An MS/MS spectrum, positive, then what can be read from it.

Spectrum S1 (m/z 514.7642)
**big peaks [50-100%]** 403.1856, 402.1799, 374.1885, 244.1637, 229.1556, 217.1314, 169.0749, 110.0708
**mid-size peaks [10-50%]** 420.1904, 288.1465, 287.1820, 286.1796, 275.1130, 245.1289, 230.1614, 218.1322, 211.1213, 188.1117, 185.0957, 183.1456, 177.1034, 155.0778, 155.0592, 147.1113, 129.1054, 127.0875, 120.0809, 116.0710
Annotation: Low-mass fragments fit 147.1113 C6H15N2O2+, 116.0710 C5H10NO2+. Eluted at 4.8 min.

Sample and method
Source given for the study: environmental samples
Mass spectrometer: maXis
Preparation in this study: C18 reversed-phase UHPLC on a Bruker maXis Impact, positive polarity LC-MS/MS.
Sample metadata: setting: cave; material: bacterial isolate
Dataset: Cave Bacteria Metabolic Profiling
Tags: Cave Bacteria
Repository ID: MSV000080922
